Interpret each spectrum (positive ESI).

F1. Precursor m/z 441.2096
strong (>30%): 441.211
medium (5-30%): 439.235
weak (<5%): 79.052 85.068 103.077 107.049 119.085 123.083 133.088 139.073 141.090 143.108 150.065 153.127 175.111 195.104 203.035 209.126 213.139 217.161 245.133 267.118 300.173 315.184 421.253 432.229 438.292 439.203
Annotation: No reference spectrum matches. No formula scored well. Fragments with one fitting formula: 150.065 C7H8N3O+, 119.085 C9H11+, 107.049 C7H7O+. Retention time: 3.9 min.

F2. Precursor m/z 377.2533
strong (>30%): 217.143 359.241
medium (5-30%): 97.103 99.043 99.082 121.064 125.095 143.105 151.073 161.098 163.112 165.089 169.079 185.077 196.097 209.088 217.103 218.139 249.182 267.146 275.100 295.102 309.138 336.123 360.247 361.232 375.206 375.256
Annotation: Best ion formula, uncertain: C19H37O7+. A better scan would help confirm this. Retention time: 3.8 min.
Ranked candidates for C19H36O7 [M+H]+: CCCC(CCC)(OCC(O)COC(CCC)(CCC)C(=O)O)C(=O)O, p=0.05; CC(C)(CCCCOCCCCC(C)(C)C(=O)OCC(O)CO)C(=O)O (in silico), p=0.04; CCCC(CCC)(OCC(CO)OC(CCC)(CCC)C(=O)O)C(=O)O, p=0.03; not listed, p=0.88
Annotated peaks: 99.043 C5H7O2+; 121.064 C8H9O+; 125.095 C8H13O+; 163.112 C11H15O+; 217.143 C11H21O4+ (loss of C8H16O3); 359.241 C19H35O6+ (loss of H2O)

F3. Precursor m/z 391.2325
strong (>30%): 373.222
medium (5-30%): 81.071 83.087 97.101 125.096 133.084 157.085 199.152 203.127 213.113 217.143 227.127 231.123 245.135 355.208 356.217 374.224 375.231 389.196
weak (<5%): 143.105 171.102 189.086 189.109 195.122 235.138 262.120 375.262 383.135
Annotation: Best ion formula, uncertain: C19H35O8+. A better scan would help confirm this. Retention time: 3.8 min.
Ranked candidates for C19H34O8 [M+H]+: CCC(CC(C)C(=O)OCC(O)COC(=O)CCCCCCO)C(=O)OC, p=0.13; not listed, p=0.87
Annotated peaks: 81.071 C6H9+; 97.101 C7H13+; 125.096 C8H13O+; 157.085 C8H13O3+; 171.102 C9H15O3+; 195.122 C8H19O5+ (loss of C11H16O3); 203.127 C10H19O4+ (loss of C9H16O4); 217.143 C11H21O4+ (loss of C8H14O4); 227.127 C12H19O4+ (loss of C7H16O4); 231.123 C11H19O5+ (loss of C8H16O3); 373.222 C19H33O7+ (loss of H2O)

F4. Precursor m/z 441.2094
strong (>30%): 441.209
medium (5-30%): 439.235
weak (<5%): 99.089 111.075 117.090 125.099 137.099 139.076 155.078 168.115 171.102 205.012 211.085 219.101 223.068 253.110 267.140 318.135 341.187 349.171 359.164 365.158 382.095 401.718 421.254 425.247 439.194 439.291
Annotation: Best ion formula, uncertain: C20H34NaO9+. Another ion of the same compound would help confirm this. Retention time: 3.9 min.

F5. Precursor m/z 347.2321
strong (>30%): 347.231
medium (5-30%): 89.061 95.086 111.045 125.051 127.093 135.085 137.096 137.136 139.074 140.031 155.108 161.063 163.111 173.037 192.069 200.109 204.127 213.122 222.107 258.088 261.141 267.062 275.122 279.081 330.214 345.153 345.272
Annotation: Best ion formula, uncertain: C18H32N2NaO3+. Another ion of the same compound would help confirm this. Retention time: 3.8 min.

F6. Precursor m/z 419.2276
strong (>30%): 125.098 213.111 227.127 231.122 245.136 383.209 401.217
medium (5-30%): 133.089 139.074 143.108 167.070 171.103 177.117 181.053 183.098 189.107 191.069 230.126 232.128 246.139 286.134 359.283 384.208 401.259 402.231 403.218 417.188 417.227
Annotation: Best ion formula, uncertain: C21H31N4O5+. A better scan would help confirm this. Retention time: 3.9 min.
Annotated peaks: 139.074 C6H9N3O+•; 167.070 C9H11O3+; 191.069 C11H11O3+; 213.111 C9H15N3O3+•; 227.127 C12H19O4+ (loss of C9H12N4O); 231.122 C11H19O5+ (loss of C10H12N4); 286.134 C19H16N3+ (loss of C2H15NO5); 401.217 C21H29N4O4+ (loss of H2O)

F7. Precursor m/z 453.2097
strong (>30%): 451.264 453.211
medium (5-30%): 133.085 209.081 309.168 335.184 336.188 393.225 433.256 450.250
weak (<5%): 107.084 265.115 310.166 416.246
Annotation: Best ion formula, uncertain: C21H34NaO9+. Another ion of the same compound would help confirm this. Retention time: 3.9 min.

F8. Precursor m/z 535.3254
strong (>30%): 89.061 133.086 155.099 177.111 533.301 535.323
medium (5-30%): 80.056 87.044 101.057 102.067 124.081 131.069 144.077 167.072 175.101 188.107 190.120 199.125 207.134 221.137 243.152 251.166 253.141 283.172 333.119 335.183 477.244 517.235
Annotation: Best ion formula, uncertain: C30H47O8+. A better scan would help confirm this. Retention time: 3.7 min.
Annotated peaks: 87.044 C4H7O2+; 131.069 C6H11O3+; 535.323 C30H47O8+ precursor

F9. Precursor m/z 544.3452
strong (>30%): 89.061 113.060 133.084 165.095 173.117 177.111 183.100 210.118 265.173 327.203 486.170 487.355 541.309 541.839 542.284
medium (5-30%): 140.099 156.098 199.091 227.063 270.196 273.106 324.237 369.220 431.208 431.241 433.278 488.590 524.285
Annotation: Best ion formula, uncertain: C28H50NO9+. A better scan would help confirm this. Retention time: 3.8 min.

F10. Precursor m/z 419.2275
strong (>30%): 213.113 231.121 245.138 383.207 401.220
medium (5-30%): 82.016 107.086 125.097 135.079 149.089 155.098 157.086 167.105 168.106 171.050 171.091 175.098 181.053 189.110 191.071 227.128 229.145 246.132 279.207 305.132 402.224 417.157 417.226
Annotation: Best ion formula, uncertain: C21H31N4O5+. A better scan would help confirm this. Retention time: 3.9 min.
Annotated peaks: 135.079 C9H11O+; 157.086 C8H13O3+; 167.105 C8H13N3O+•; 171.091 C11H11N2+; 175.098 C9H11N4+; 181.053 C12H7NO+•; 229.145 C13H17N4+ (loss of C8H14O5); 279.207 C16H27N2O2+ (loss of C5H4N2O3); 383.207 C21H27N4O3+ (loss of 2 H2O)

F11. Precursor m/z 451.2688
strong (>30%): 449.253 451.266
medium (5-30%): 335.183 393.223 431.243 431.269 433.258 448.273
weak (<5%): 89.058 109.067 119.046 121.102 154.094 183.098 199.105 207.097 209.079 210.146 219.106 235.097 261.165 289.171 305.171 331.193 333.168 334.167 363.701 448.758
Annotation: Best ion formula, uncertain: C25H39O7+. Retention time: 3.9 min.

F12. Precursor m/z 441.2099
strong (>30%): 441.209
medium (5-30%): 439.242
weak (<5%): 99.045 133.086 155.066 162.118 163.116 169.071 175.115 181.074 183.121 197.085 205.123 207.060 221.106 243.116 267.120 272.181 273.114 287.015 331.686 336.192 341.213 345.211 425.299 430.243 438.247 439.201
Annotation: Ion formula C20H34NaO9+; adduct and structure open. Another ion of the same compound would help confirm this. Retention time: 3.9 min.

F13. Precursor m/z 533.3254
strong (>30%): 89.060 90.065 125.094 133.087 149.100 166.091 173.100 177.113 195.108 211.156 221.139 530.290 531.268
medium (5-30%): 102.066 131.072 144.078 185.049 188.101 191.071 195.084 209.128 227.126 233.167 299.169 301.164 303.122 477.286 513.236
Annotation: Best ion formula, uncertain: C26H49N2O7S+. Another ion of the same compound would help confirm this. Retention time: 3.8 min.

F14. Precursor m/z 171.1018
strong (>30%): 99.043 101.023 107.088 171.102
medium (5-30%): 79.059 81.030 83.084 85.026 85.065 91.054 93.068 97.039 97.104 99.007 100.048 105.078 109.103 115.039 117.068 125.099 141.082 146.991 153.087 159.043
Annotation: Best ion formula, uncertain: C9H15O3+. Retention time: 3.8 min.

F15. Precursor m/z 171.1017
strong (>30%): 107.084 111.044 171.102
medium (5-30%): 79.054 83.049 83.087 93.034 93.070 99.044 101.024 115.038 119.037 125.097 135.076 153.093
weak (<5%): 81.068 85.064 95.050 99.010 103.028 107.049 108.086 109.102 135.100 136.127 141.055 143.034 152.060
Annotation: C9H15O3+; most likely C9H14O3 as [M+H]+. No structure assigned. A better scan would help confirm this. Retention time: 3.8 min.
Annotated peaks: 79.054 C6H7+ (loss of C3H8O3); 83.049 C5H7O+ (loss of C4H8O2); 85.064 C5H9O+ (loss of C4H6O2); 93.034 C6H5O+ (loss of C3H10O2); 93.070 C7H9+ (loss of C2H6O3); 99.044 C5H7O2+ (loss of C4H8O); 107.049 C7H7O+ (loss of C2H8O2); 107.084 C8H11+ (loss of CH2O2 + H2O); 111.044 C6H7O2+ (loss of C3H8O); 115.038 C5H7O3+ (loss of C4H8); 125.097 C8H13O+ (loss of CH2O2); 141.055 C7H9O3+ (loss of C2H6); 171.102 C9H15O3+ precursor

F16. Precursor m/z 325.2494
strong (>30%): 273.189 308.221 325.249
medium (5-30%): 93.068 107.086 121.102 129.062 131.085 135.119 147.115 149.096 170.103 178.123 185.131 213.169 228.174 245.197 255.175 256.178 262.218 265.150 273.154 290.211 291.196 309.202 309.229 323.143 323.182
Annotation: Ion formula C18H33N2O3+; adduct and structure open. A better scan would help confirm this. Retention time: 3.8 min.

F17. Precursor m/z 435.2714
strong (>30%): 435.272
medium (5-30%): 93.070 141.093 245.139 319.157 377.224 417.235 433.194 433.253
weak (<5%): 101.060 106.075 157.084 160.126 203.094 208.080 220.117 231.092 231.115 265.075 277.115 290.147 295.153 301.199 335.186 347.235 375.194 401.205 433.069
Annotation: Best ion formula, uncertain: C23H40NaO6+. A better scan would help confirm this. Retention time: 3.9 min.

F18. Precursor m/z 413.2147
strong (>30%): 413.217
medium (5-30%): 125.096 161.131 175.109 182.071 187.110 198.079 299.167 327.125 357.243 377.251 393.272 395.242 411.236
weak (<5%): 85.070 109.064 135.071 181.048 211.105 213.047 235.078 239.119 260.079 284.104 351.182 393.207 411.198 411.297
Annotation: Best ion formula, uncertain: C21H33O8+. A better scan would help confirm this. Retention time: 3.8 min.

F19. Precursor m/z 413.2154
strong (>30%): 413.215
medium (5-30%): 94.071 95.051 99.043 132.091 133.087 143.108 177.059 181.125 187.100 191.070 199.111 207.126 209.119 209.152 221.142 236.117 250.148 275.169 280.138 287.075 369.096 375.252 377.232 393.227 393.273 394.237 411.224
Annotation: Best ion formula, uncertain: C21H33O8+. A better scan would help confirm this. Retention time: 3.7 min.
